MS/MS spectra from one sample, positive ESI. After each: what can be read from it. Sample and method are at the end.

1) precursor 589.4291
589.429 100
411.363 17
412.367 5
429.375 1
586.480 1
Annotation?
Best ion formula, uncertain: C30H62NaO9+. Another ion of the same compound would help confirm this. Observed at 424 s.

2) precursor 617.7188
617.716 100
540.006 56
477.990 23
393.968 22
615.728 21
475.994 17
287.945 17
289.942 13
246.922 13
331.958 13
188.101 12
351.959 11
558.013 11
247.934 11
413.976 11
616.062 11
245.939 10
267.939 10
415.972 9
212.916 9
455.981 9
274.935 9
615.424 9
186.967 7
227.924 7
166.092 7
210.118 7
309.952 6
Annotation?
Reads as inorganic or metal-containing ion. Observed at 432 s.

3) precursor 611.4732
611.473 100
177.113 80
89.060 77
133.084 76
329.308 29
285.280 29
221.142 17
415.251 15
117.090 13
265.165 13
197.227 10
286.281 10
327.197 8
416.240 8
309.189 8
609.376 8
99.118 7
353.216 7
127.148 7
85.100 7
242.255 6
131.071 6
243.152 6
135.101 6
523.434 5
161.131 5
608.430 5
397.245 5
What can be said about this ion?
Best ion formula, uncertain: C32H67O10+. This scan alone may not settle the call. Observed at 424 s.

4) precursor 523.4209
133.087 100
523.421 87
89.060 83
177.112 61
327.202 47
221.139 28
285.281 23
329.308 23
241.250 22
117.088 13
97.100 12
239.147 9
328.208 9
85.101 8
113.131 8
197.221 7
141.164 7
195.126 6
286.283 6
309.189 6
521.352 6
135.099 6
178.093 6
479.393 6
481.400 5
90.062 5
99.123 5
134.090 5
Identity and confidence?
C28H59O8+; most likely C28H58O8 as [M+H]+. No structure assigned. This scan alone may not settle the call. Observed at 426 s.
Chance of each structure for C28H58O8 [M+H]+: CCCCCCCCCCCCCCOCCOCCOCCOCCOCCOCCOCCO 35%; CCCCCCCCOCCOCCOCCOCCOCCOCCOCCOCCCCCC 3%; not listed 62%

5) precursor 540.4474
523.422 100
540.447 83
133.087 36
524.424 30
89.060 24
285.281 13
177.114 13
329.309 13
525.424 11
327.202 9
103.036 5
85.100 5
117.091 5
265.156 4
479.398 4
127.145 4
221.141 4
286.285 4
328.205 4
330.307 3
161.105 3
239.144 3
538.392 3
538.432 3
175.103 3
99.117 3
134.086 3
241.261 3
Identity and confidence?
Best ion formula, uncertain: C28H62NO8+. This scan alone may not settle the call. Observed at 426 s.
Chance of each structure for C28H58O8 [M+NH4]+: CCCCCCCCCCCCCCOCCOCCOCCOCCOCCOCCOCCO 24%; not listed 76%

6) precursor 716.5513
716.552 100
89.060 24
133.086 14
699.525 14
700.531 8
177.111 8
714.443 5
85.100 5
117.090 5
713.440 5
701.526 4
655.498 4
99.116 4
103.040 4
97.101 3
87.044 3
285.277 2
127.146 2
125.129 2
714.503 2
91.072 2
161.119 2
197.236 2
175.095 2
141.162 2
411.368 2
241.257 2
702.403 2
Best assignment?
Fragments: 699.525 C36H75O12+, 177.111 C8H17O4+, 133.086 C6H13O3+, 89.060 C4H9O2+. C36H78NO12+; most likely C36H74O12 as [M+NH4]+. No structure assigned. Likely class: Organooxygen compounds. Observed at 421 s.
Chance of each structure for C36H74O12 [M+NH4]+: CCCCCCCCCCCCCCOCCOCCOCCOCCOCCOCCOCCOCCOCCOCCOCCO 45%; not listed 55%

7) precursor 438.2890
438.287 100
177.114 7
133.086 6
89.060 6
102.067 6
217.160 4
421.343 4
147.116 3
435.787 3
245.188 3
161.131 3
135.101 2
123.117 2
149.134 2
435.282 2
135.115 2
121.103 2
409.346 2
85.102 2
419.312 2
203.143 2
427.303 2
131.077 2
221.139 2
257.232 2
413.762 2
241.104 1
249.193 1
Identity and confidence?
Low-mass fragments fit 147.116 C11H15+, 135.101 C6H15O3+, 133.086 C6H13O3+, 123.117 C9H15+, 89.060 C4H9O2+. Possible markers: 133.086 (polyethylene glycol unit), 89.060 (polyethylene glycol unit). Observed at 419 s.

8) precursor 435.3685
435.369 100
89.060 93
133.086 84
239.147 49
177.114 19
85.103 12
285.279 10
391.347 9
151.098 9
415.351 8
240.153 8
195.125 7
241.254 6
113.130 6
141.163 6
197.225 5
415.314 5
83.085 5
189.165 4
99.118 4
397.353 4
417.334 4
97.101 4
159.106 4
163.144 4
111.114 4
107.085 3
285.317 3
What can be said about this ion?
C24H51O6+; most likely C24H50O6 as [M+H]+. No structure assigned. This scan alone may not settle the call. Observed at 428 s.
Chance of each structure for C24H50O6 [M+H]+: CCCCCCCCCCCCCCOCCOCCOCCOCCOCCO 34%; CCCCCCCCOCCOCCOCCOCCOCCOCCCCCC 17%; CCCCCCCCCCOCCOCCOCCOCCOCCOCCCC 5%; CCCCCCCOCCOCCOCCOCCOCCOCCCCCCC 4%; not listed 40%

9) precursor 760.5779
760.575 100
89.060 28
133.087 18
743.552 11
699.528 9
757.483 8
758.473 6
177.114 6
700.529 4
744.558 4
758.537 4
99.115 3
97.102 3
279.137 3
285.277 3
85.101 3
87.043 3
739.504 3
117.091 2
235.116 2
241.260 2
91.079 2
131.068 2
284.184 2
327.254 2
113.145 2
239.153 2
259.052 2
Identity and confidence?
Fragment formulas: 743.552 C38H79O13+, 279.137 C19H19O2+, 133.087 C6H13O3+, 89.060 C4H9O2+. Best ion formula, uncertain: C38H82NO13+. Observed at 420 s.

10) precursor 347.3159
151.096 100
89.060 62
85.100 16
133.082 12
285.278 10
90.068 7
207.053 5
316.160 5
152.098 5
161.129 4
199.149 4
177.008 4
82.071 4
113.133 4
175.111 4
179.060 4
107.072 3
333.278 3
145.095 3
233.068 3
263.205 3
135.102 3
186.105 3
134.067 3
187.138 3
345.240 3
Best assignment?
C20H43O4+; most likely C20H42O4 as [M+H]+. No structure assigned. This scan alone may not settle the call. Observed at 430 s.
Chance of each structure for C20H42O4 [M+H]+: 2-[2-(2-tetradecoxyethoxy)ethoxy]ethanol, CCCCCCCCCCCCCCOCCOCCOCCO 34%; 2-[2-(2-tetradecan-5-yloxyethoxy)ethoxy]ethanol, CCCCCCCCCC(CCCC)OCCOCCOCCO 3%; not listed 63%

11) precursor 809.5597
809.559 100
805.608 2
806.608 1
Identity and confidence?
Best ion formula, uncertain: C40H82NaO14+. Another ion of the same compound would help confirm this. Observed at 420 s.

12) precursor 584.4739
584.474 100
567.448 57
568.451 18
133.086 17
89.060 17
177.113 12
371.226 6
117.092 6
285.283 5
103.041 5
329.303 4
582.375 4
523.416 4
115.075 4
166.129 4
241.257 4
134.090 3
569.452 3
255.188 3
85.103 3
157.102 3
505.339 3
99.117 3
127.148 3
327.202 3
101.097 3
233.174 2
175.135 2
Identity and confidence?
Best ion formula, uncertain: C30H66NO9+. This scan alone may not settle the call. Observed at 425 s.
Chance of each structure for C30H62O9 [M+NH4]+: CCCCCCCCCCCCCCOCCOCCOCCOCCOCCOCCOCCOCCO 30%; not listed 70%

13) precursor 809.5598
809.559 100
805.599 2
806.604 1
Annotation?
Best ion formula, uncertain: C40H82NaO14+. Another ion of the same compound would help confirm this. Observed at 419 s.

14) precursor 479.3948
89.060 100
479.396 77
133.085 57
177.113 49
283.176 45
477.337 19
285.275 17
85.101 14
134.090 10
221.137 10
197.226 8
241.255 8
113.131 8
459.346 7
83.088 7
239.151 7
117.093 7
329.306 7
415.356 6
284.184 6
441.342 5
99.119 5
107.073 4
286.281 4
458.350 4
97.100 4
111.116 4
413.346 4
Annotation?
C26H55O7+; most likely C26H54O7 as [M+H]+. No structure assigned. This scan alone may not settle the call. Observed at 427 s.
Chance of each structure for C26H54O7 [M+H]+: 3,6,9,12,15,18-Hexaoxadotriacontan-1-ol, CCCCCCCCCCCCCCOCCOCCOCCOCCOCCOCCO 18%; CCCCCCCCCCOCCOCCOCCOCCOCCOCCCCCCO 3%; not listed 79%

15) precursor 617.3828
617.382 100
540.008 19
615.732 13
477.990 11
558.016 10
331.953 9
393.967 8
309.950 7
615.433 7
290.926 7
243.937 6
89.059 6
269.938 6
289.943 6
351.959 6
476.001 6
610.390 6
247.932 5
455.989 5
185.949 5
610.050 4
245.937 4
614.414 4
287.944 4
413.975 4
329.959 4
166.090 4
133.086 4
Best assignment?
Low-mass fragments fit 133.086 C6H13O3+, 89.059 C4H9O2+. Possible markers: 133.086 (polyethylene glycol unit), 89.059 (polyethylene glycol unit). Observed at 433 s.

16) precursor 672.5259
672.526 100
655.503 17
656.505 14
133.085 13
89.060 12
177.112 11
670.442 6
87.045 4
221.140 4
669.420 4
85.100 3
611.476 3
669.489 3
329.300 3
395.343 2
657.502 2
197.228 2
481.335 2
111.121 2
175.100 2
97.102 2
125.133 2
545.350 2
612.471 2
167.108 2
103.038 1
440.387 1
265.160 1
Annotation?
Best ion formula, uncertain: C34H74NO11+. This scan alone may not settle the call. Observed at 422 s.

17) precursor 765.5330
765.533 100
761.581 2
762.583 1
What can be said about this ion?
Best ion formula, uncertain: C38H78NaO13+. Another ion of the same compound would help confirm this. Observed at 420 s.

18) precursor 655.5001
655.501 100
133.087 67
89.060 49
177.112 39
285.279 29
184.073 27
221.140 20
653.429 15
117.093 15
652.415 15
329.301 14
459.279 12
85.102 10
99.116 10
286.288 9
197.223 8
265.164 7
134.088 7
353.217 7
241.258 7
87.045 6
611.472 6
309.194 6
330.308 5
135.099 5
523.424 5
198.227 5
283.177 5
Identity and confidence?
Low-mass fragments fit 99.116 C7H15+, 85.102 C6H13+. Observed at 422 s.

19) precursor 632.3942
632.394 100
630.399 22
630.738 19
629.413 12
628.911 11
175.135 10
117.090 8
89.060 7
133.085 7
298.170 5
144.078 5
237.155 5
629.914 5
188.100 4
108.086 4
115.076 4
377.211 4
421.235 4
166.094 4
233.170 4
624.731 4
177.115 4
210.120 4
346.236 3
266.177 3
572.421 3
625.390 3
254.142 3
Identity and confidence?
Low-mass fragments fit 115.076 C6H11O2+, 89.060 C4H9O2+. Possible markers: 89.060 (polyethylene glycol unit). Observed at 432 s.
